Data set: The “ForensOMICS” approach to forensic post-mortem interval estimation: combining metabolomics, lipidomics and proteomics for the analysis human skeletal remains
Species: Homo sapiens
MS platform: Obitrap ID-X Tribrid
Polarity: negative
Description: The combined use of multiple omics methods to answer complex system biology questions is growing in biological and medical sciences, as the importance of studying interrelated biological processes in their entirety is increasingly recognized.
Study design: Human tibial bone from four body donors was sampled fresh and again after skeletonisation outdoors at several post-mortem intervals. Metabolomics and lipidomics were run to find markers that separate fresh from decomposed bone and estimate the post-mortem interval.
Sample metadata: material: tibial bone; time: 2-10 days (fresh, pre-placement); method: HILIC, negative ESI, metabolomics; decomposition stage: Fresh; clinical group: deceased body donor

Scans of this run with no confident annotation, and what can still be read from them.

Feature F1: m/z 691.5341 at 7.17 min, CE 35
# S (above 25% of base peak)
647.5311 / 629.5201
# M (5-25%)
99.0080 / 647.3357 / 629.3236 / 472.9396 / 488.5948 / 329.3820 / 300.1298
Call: Likely inorganic or metal-containing ion.

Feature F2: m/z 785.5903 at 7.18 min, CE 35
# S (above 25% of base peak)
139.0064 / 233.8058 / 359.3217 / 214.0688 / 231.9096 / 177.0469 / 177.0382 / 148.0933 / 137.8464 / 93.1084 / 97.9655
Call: Composition C48H81O8-; not identified further. This scan alone may not settle the call. Much of the strong signal is not assigned to this ion.

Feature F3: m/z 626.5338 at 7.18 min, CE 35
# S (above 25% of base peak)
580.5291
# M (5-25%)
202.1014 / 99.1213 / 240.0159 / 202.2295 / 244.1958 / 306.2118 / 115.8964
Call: Ion formula probably C37H72NO6-.

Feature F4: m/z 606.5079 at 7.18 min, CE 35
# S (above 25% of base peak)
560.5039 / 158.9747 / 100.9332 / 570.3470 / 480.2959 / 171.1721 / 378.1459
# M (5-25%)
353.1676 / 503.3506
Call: Ion formula probably C37H68NO5-. Much of the strong signal is not assigned to this ion.

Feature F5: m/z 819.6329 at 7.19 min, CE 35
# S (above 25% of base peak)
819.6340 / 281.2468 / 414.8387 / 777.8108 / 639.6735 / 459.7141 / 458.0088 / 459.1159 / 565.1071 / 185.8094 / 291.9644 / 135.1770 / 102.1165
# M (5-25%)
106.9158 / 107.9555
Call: Composition C49H87O9-; not identified further. This scan alone may not settle the call. Much of the strong signal is not assigned to this ion.

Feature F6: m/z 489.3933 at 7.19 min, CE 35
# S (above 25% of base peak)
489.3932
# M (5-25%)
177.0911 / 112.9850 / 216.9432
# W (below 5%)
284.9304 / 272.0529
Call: Composition C31H53O4-; not identified further. This scan alone may not settle the call.

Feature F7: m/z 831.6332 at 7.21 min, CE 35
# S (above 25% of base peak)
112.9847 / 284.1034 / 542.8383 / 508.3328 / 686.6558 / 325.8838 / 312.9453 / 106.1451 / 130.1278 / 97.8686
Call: Composition C50H87O9-; not identified further. This scan alone may not settle the call. Much of the strong signal is not assigned to this ion.

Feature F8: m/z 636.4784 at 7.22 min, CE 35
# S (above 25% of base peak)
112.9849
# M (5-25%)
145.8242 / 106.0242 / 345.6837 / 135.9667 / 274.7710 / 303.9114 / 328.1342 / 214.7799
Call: Composition C35H67NNaO7-; not identified further. Another ion of the same compound would help confirm this.

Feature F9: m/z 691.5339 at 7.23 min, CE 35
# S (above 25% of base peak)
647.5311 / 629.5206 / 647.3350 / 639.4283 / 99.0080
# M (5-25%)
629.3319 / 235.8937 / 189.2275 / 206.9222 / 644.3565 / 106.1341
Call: Likely inorganic or metal-containing ion.

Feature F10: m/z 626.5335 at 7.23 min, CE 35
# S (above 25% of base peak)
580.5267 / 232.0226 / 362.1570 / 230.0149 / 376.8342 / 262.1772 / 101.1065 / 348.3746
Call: Ion formula probably C37H72NO6-. Much of the strong signal is not assigned to this ion.

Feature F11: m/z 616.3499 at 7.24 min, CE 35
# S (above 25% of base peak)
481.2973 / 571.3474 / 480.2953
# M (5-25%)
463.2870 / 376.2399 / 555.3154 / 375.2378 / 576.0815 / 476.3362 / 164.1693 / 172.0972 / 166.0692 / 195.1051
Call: Candidate ion formulas, none certain: C34H50NO9- 0.19. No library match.

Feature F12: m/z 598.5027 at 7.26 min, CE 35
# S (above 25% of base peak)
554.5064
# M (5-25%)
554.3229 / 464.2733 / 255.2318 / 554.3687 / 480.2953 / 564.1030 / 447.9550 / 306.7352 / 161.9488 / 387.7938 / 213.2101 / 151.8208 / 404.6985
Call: Composition C35H68NO6-; not identified further. This scan alone may not settle the call.

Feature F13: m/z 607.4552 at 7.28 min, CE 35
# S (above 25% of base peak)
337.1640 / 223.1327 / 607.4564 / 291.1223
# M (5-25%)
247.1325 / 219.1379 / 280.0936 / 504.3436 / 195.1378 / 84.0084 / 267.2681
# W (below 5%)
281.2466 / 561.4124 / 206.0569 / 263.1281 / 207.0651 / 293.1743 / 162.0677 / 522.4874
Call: C36H63O7-; most likely C36H64O7 as [M-H]-. No structure assigned.
Peak assignments: 607.4564 = C36H63O7- precursor; 561.4124 = C34H57O6- (loss of C2H6O); 337.1640 = C18H25O6-; 291.1223 = C16H19O5-; 281.2466 = C18H33O2-; 267.2681 = C18H35O-; 263.1281 = C15H19O4-; 247.1325 = C15H19O3-; 223.1327 = C13H19O3-; 219.1379 = C14H19O2-; 195.1378 = C12H19O2-

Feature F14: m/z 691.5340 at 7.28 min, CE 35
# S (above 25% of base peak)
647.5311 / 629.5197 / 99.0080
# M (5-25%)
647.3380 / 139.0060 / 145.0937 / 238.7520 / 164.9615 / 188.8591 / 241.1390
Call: Likely inorganic or metal-containing ion.

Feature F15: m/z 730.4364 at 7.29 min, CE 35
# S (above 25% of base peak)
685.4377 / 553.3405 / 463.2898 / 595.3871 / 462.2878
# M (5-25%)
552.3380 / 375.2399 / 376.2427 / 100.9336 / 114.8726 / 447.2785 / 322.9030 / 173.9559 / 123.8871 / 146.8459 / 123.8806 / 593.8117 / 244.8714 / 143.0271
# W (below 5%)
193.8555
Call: Candidate ion formulas, none certain: C37H64NO13- 0.52. Assuming C37H64NO13-: fragment formulas: 595.3871 C33H55O9-, 553.3405 C30H49O9-, 552.3380 C26H50NO11-, 463.2898 C23H43O9-, 462.2878 C26H40NO6-. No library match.

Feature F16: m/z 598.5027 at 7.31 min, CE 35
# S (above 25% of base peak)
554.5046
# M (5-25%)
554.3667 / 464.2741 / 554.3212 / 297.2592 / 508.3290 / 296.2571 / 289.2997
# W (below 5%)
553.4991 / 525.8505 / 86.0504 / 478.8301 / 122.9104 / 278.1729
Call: Composition C35H68NO6-; not identified further. This scan alone may not settle the call.

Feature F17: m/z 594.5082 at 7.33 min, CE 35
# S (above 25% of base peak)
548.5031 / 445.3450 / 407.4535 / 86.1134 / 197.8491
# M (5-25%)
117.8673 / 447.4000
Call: Ion formula probably C36H68NO5-.

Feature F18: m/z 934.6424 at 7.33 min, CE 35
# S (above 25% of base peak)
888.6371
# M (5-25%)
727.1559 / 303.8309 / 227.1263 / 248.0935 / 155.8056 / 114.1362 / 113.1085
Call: Composition C49H92NO15-; not identified further. Likely class: Sphingolipids. This scan alone may not settle the call.
Peak assignments: 888.6371 = C48H90NO13- (loss of CH2O2); 248.0935 = C13H14NO4-; 227.1263 = C12H19O4-

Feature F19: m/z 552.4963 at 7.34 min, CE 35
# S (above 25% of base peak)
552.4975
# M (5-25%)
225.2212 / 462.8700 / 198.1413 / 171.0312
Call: A weak lead: Cer 34:1;O3, C34H67NO4, [M-H]-. Another ion of the same compound would help confirm this.
Peak assignments: 552.4975 = C34H66NO4- precursor; 225.2212 = C15H29O-

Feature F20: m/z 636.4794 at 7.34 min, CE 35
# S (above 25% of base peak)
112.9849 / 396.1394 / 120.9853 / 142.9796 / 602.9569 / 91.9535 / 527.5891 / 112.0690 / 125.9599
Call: Composition C35H67NNaO7-; not identified further. Another ion of the same compound would help confirm this. Much of the strong signal is not assigned to this ion.

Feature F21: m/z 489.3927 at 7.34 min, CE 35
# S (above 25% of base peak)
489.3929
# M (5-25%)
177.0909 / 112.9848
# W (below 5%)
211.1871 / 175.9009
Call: Ion formula probably C31H53O4-.

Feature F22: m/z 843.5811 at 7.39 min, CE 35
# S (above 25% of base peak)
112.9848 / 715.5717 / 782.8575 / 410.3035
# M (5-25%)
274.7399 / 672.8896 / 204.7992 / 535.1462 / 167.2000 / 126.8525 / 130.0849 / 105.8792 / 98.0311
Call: Composition C43H85N2NaO10P-; not identified further. Another ion of the same compound would help confirm this.
